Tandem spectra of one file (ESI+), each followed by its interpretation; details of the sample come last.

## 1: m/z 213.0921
S 30-100% | 152.0627	213.0917 [C14H13O2+ (precursor)]
M 10-30% | 151.0549 [C12H7+ loss of C2H6O2]	153.0688
W 0-10% | 90.0645	95.0863	106.0285	107.0885	115.0586	121.0835	125.0490	137.0978	143.0784	149.1284	155.0580	156.0578	166.0684	167.0626	169.0639 [C12H9O+ loss of C2H4O]	171.0874	180.0579	181.0623	186.1004	190.9651	193.9079	195.1217	198.0634	208.9767
C14H13O2+; most likely C14H12O2 as [M+H]+. No structure assigned. RT 2.6 min.
Ranked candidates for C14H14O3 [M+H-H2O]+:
  Kawain, COC1=CC(=O)OC(C=Cc2ccccc2)C1: 10%
  something else: 90%

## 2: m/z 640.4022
S 30-100% | 215.1389 [C10H19N2O3+]	244.1294	425.2766 [C21H37N4O5+]
M 10-30% | 86.0954 [C5H12N+]	143.1187 [C7H15N2O+]	186.1245 [C8H16N3O2+]	245.1327	284.1971 [C14H26N3O3+]	397.2821	424.2599
W 0-10% | 89.0601	144.0784	147.0788	169.0971 [C8H13N2O2+]	171.1122 [C8H15N2O2+]	183.1496 [C10H19N2O+]	211.1436 [C11H19N2O2+]	214.1182 [C9H16N3O3+]	229.1562 [C11H21N2O3+]	319.1676	357.2143 [C16H29N4O5+]	426.2786	638.3921	640.4103 [C30H54N7O8+ (precursor)]
Ion formula probably C30H54N7O8+. RT 2.6 min.

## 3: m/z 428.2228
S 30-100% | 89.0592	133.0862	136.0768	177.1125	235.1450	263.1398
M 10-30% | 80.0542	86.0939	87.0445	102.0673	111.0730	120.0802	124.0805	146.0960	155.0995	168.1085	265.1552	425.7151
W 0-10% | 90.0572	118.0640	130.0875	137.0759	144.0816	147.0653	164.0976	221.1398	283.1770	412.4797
Fragments with one fitting formula: 144.0816 C10H10N+, 136.0768 C8H10NO+, 130.0875 C6H12NO2+, 89.0592 C4H9O2+, 87.0445 C4H7O2+. RT 2.5 min.

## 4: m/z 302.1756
S 30-100% | 152.0624	180.1018 [C10H14NO2+]	213.0917 [C14H13O2+ loss of C4H11NO]
M 10-30% | 86.0960 [C5H12N+]	120.0800 [C8H10N+]	153.0664	175.0907	180.0575	181.0647	214.0961	255.1137
W 0-10% | 84.0802 [C5H10N+]	90.0923 [C4H12NO+]	124.0756 [C7H10NO+]	129.0986	132.1010 [C6H14NO2+]	133.0853	147.1135	148.0772	157.1031	170.0729	171.0117	199.1180	300.1319
C18H24NO3+; most likely C18H23NO3 as [M+H]+. No structure assigned. RT 2.6 min.
Ranked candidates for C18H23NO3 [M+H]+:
  COc1ccc(C(OCCN(C)C)c2ccccc2)cc1O (in silico): 8%
  COc1ccc(C(OCCN(C)C)c2cccc(O)c2)cc1 (in silico): 7%
  something else: 85%

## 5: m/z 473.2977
S 30-100% | 86.0967 [C5H12N+]	215.1380 [C10H19N2O3+]	228.1338 [C10H18N3O3+]	231.1703 [C11H23N2O3+]	243.1345 [C11H19N2O4+]
M 10-30% | 84.0434	89.0597 [C4H9O2+]	102.0553 [C4H8NO2+]	116.0732	132.1027 [C6H14NO2+]	133.0900	136.0758 [C8H10NO+]	143.1174 [C7H15N2O+]	170.1164	197.1304	201.1212	225.1279 [C16H17O+]	229.1220 [C15H17O2+]	229.1576	244.1384	245.1888	324.1895	341.2236 [C21H29N2O2+]	342.1975	343.2047 [C20H27N2O3+]	345.1262	471.2922	473.3004 [C22H41N4O7+ (precursor)]
Ion formula probably C22H41N4O7+. RT 2.5 min.

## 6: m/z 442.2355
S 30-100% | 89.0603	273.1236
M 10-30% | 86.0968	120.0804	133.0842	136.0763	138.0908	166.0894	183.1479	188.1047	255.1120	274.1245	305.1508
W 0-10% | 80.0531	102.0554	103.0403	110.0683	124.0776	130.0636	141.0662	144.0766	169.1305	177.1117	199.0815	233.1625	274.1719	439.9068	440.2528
Fragments with one fitting formula: 102.0554 C4H8NO2+, 89.0603 C4H9O2+, 86.0968 C5H12N+. RT 2.6 min.

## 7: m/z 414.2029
S 30-100% | 86.0956 [C5H12N+]	89.0593	133.0854	255.1133 [C15H15N2O2+]	260.0926 [C14H14NO4+]	273.1248 [C15H17N2O3+]	277.1197 [C14H17N2O4+]	414.2010 [C22H28N3O5+ (precursor)]
M 10-30% | 91.0543 [C7H7+]	110.0629	123.0671	124.0746 [C7H10NO+]	131.0700 [C6H11O3+]	138.0928	146.0950	166.0875 [C9H12NO2+]	168.0678	172.0789	177.1111	196.0751 [C13H10NO+]	200.0776	211.0878 [C13H11N2O+]	227.1220	229.1518	245.1871	256.1196	272.1775	274.1252
Ion formula probably C22H28N3O5+. RT 2.5 min.

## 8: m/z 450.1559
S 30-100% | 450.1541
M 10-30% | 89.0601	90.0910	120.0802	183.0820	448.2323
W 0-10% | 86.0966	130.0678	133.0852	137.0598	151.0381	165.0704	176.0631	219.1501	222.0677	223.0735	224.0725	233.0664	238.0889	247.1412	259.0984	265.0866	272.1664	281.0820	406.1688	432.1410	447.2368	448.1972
Fragments with one fitting formula: 90.0910 C4H12NO+, 89.0601 C4H9O2+, 86.0966 C5H12N+. RT 2.5 min.

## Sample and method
Species: Homo sapiens
Instrument: maXis
Extract: 90% ethanol
Material: feces (swab extract)
Method: RP C18 LC-MS/MS positive, maXis qTOF
Data set: AMG 500 antibiotics 09222016
